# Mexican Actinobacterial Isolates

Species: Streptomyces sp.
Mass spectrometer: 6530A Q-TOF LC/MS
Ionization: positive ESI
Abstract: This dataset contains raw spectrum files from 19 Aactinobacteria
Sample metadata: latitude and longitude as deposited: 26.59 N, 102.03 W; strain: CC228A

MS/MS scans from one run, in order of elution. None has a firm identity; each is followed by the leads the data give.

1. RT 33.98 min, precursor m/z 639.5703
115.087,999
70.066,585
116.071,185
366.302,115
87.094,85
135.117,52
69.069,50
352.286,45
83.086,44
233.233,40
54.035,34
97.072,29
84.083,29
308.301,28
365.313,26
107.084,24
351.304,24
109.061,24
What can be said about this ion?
Likely formula C38H74N2O5 ([M+H]+, ion C38H75N2O5+). Class: Carboxylic acids and derivatives.
Possible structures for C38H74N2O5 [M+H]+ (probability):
  0.08 CCCCCCCCCCCCCCCCC(=O)OC(CCCCCCCCCCCCC)CC(=O)NC(CCCN)C(=O)O (in silico)
  0.03 CCCCCCCCCCCCCCCCC(=O)OC(CCCCCCCC)CCCCCCC(=O)NC(CCCN)C(=O)O
  0.03 CC(C)CCCCCCCCCCCCCC(=O)OC(CCCCCCCCCCC(C)C)CC(=O)NC(CCCN)C(=O)O (in silico)
  0.86 not listed
Assigned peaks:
  m/z 69.069 C5H9+
  m/z 70.066 C4H8N+
  m/z 83.086 C6H11+
  m/z 115.087 C5H11N2O+
  m/z 116.071 C5H10NO2+
  m/z 135.117 C10H15+
  m/z 352.286 C21H38NO3+
  m/z 366.302 C22H40NO3+

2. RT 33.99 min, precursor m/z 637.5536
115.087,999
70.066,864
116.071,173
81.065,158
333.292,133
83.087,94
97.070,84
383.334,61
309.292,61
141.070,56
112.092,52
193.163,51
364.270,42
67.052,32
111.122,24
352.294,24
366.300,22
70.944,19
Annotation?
Likely formula C38H72N2O5 ([M+H]+, ion C38H73N2O5+). Class: Carboxylic acids and derivatives.
Possible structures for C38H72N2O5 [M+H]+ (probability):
  0.17 CCCCCCCCCC=CCCCCCCCC(=O)OC(CCCCCC)CCCCCCC(=O)NC(CCCN)C(=O)O
  0.05 CCCCCCCCCC=CCCCCCCCC(=O)OC(CCCCCCC)CCCCCC(=O)NC(CCCN)C(=O)O (in silico)
  0.05 CCCCCCCCCCCC(CC(=O)NC(CCCN)C(=O)O)OC(=O)CCCCCCCCCC1CC1CCCCCC (in silico)
  0.73 not listed
Assigned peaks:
  m/z 70.066 C4H8N+
  m/z 83.087 C6H11+
  m/z 115.087 C5H11N2O+
  m/z 116.071 C5H10NO2+
  m/z 141.070 C11H9+
  m/z 309.292 C19H37N2O+
  m/z 333.292 C21H37N2O+

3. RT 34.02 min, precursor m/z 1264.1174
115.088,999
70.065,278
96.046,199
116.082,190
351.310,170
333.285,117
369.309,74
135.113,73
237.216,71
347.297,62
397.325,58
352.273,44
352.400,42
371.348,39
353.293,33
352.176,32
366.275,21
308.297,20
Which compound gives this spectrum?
Small ions: 115.088 C5H11N2O+, 70.065 C4H8N+. No formula scored well. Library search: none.

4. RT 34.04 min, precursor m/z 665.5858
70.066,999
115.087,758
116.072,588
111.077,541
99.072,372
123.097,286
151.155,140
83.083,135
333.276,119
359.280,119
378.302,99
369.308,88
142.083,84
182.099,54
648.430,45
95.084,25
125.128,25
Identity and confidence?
Likely formula C40H76N2O5 ([M+H]+, ion C40H77N2O5+). Class: Carboxylic acids and derivatives.
Possible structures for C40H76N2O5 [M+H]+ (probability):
  0.14 CCCCCCCCC=CCCCC(CCCCCCCC(=O)NC(CCCN)C(=O)O)OC(=O)CCCCCCCCCCCC
  0.08 CCCCCCCCC=CCCCCCCCCCCCC(=O)OC(CCCCCC)CCCCCC(=O)NC(CCCN)C(=O)O
  0.05 CCCCCCCCCC=CCCCCCCCCCC(=O)OC(CCCCCC)CCCCCCC(=O)NC(CCCN)C(=O)O
  0.04 CCCCCCCCCCC=CCCCCCCCCCCCC(=O)OC(CCCC)CCCCCC(=O)NC(CCCN)C(=O)O
  0.04 CCCCCCCCC=CCCCCCCCCCC(=O)OC(CCCCCCC)CCCCCCC(=O)NC(CCCN)C(=O)O
  0.65 not listed
Assigned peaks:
  m/z 70.066 C4H8N+
  m/z 115.087 C5H11N2O+
  m/z 116.072 C5H10NO2+
  m/z 359.280 C20H39O5+
  m/z 369.308 C21H41N2O3+
  m/z 378.302 C23H40NO3+

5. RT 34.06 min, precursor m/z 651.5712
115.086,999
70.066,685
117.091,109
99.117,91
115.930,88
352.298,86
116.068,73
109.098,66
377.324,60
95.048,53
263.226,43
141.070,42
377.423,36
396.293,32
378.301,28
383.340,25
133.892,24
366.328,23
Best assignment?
Tentatively CCCCCCCCC=CCCCCCCCCCCCC(=O)OC(CCCCC)CCCCCC(=O)NC(CCCN)C(=O)O or a related isomer (C39H74N2O5, [M+H]+). Class: Carboxylic acids and derivatives.
Assigned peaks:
  m/z 70.066 C4H8N+
  m/z 95.048 C6H7O+
  m/z 99.117 C7H15+
  m/z 115.086 C5H11N2O+
  m/z 141.070 C11H9+
  m/z 377.324 C21H45O5+

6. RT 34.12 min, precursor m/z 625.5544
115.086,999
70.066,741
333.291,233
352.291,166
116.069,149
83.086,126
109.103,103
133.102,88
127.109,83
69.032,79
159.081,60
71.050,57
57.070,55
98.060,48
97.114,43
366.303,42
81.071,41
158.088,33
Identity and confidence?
Likely formula C37H72N2O5 ([M+H]+, ion C37H73N2O5+). Class: Carboxylic acids and derivatives.
Possible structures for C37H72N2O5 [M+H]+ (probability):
  0.16 CCCCCCCCCCCCCCCC(=O)OC(CCCCCCCCCCCCC)CC(=O)NC(CCCN)C(=O)O
  0.12 CCCCCCCCCCCCCCCC(=O)OC(CCCCCCCC)CCCCCCC(=O)NC(CCCN)C(=O)O
  0.72 not listed
Assigned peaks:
  m/z 57.070 C4H9+
  m/z 70.066 C4H8N+
  m/z 71.050 C4H7O+
  m/z 81.071 C6H9+
  m/z 83.086 C6H11+
  m/z 98.060 C5H8NO+
  m/z 109.103 C8H13+
  m/z 115.086 C5H11N2O+
  m/z 116.069 C5H10NO2+
  m/z 133.102 C10H13+
  m/z 159.081 C11H11O+
  m/z 333.291 C21H37N2O+
  m/z 366.303 C22H40NO3+

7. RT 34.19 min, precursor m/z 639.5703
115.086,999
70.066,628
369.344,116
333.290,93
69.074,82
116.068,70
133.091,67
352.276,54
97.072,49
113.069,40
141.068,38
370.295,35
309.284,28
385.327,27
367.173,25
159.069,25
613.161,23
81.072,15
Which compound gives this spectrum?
Tentatively 5-amino-2-(7-henicosanoyloxydodecanoylamino)pentanoic acid, CCCCCCCCCCCCCCCCCCCCC(=O)OC(CCCCC)CCCCCC(=O)NC(CCCN)C(=O)O or a related isomer (C38H74N2O5, [M+H]+). Class: Carboxylic acids and derivatives.
Assigned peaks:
  m/z 70.066 C4H8N+
  m/z 115.086 C5H11N2O+
  m/z 333.290 C21H37N2O+
  m/z 369.344 C22H45N2O2+

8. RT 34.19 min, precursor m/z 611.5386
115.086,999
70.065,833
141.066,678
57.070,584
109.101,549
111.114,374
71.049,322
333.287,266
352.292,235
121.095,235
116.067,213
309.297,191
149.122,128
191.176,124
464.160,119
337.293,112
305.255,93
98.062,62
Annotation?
Likely formula C36H70N2O5 ([M+H]+, ion C36H71N2O5+). Class: Carboxylic acids and derivatives.
Possible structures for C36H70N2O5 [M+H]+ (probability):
  0.26 5-amino-2-(9-dodecanoyloxynonadecanoylamino)pentanoic acid, CCCCCCCCCCCC(=O)OC(CCCCCCCCCC)CCCCCCCC(=O)NC(CCCN)C(=O)O
  0.20 5-amino-2-(9-tridecanoyloxyoctadecanoylamino)pentanoic acid, CCCCCCCCCCCCC(=O)OC(CCCCCCCCC)CCCCCCCC(=O)NC(CCCN)C(=O)O
  0.07 5-amino-2-(9-decanoyloxyhenicosanoylamino)pentanoic acid, CCCCCCCCCCCCC(CCCCCCCC(=O)NC(CCCN)C(=O)O)OC(=O)CCCCCCCCC
  0.06 CCCCCCCCCCCCCC(=O)OC(CCCCCCCC)CCCCCCCC(=O)NC(CCCN)C(=O)O
  0.06 5-amino-2-(9-undecanoyloxyicosanoylamino)pentanoic acid, CCCCCCCCCCCC(CCCCCCCC(=O)NC(CCCN)C(=O)O)OC(=O)CCCCCCCCCC
  0.35 not listed
Assigned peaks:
  m/z 57.070 C4H9+
  m/z 70.065 C4H8N+
  m/z 71.049 C4H7O+
  m/z 98.062 C5H8NO+
  m/z 109.101 C8H13+
  m/z 115.086 C5H11N2O+
  m/z 141.066 C6H9N2O2+
  m/z 191.176 C9H23N2O2+

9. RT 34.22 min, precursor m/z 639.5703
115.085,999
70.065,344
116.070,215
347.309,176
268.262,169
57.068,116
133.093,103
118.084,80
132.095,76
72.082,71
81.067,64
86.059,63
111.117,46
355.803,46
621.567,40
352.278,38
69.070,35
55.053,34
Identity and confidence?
Tentatively 5-amino-2-(7-henicosanoyloxydodecanoylamino)pentanoic acid, CCCCCCCCCCCCCCCCCCCCC(=O)OC(CCCCC)CCCCCC(=O)NC(CCCN)C(=O)O or a related isomer (C38H74N2O5, [M+H]+). Class: Carboxylic acids and derivatives. This scan alone may not settle the call.
Assigned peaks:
  m/z 57.068 C4H9+
  m/z 70.065 C4H8N+
  m/z 72.082 C4H10N+
  m/z 86.059 C4H8NO+
  m/z 111.117 C8H15+
  m/z 115.085 C5H11N2O+
  m/z 116.070 C5H10NO2+
  m/z 118.084 C5H12NO2+
  m/z 268.262 C17H34NO+
  m/z 347.309 C22H39N2O+

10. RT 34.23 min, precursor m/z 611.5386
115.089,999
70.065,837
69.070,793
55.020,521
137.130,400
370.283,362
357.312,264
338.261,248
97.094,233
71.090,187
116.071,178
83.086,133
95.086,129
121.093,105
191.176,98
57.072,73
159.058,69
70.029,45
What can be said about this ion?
Ion formula probably C36H71N2O5+.
Possible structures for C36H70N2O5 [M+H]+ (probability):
  0.35 5-amino-2-(9-decanoyloxyhenicosanoylamino)pentanoic acid, CCCCCCCCCCCCC(CCCCCCCC(=O)NC(CCCN)C(=O)O)OC(=O)CCCCCCCCC
  0.65 not listed
Assigned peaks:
  m/z 69.070 C5H9+
  m/z 70.029 C3H4NO+
  m/z 70.065 C4H8N+
  m/z 83.086 C6H11+
  m/z 95.086 C7H11+
  m/z 116.071 C5H10NO2+
  m/z 191.176 C9H23N2O2+
  m/z 357.312 C20H41N2O3+

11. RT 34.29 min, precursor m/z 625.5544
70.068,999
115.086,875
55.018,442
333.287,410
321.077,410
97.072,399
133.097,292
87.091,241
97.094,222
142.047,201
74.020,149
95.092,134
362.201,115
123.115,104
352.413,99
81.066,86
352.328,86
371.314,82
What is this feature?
The ion is C37H73N2O5+. This scan alone may not settle the call.

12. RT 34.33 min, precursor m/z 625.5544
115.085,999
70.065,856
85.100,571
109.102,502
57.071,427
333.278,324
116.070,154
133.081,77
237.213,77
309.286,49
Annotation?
Ion formula probably C37H73N2O5+. Class: Carboxylic acids and derivatives.
Assigned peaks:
  m/z 57.071 C4H9+
  m/z 70.065 C4H8N+
  m/z 85.100 C6H13+
  m/z 109.102 C8H13+
  m/z 116.070 C5H10NO2+

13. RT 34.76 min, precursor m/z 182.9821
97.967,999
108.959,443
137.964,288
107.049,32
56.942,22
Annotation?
Likely inorganic or metal-containing ion. This scan alone may not settle the call.

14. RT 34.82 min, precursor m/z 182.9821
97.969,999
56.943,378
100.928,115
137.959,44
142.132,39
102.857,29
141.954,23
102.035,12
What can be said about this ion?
Likely inorganic or metal-containing ion.

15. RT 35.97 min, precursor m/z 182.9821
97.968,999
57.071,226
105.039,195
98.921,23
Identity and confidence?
Likely inorganic or metal-containing ion. This scan alone may not settle the call.

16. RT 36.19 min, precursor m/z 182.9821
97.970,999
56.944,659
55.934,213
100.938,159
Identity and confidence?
Likely inorganic or metal-containing ion. This scan alone may not settle the call.

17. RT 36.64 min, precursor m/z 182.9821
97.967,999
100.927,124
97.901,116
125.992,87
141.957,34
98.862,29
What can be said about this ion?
Likely inorganic or metal-containing ion. This scan alone may not settle the call.

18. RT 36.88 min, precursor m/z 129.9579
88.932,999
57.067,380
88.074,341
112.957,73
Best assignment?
Likely inorganic or metal-containing ion. This scan alone may not settle the call.

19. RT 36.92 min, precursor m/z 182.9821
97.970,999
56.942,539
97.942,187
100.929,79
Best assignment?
Likely inorganic or metal-containing ion.

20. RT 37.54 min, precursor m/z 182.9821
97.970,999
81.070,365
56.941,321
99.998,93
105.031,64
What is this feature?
Likely inorganic or metal-containing ion. This scan alone may not settle the call.

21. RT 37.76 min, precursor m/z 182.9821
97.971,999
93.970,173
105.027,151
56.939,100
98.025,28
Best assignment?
Likely inorganic or metal-containing ion. This scan alone may not settle the call.

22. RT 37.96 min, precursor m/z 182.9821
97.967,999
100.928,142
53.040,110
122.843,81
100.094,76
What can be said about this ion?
Likely inorganic or metal-containing ion. This scan alone may not settle the call.

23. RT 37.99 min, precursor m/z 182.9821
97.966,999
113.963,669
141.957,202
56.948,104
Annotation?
Likely inorganic or metal-containing ion. This scan alone may not settle the call.

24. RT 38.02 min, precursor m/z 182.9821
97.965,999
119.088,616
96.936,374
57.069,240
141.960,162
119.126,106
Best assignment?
Likely inorganic or metal-containing ion. This scan alone may not settle the call.

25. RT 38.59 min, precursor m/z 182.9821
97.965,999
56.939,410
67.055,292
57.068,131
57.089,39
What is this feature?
Likely inorganic or metal-containing ion. This scan alone may not settle the call.
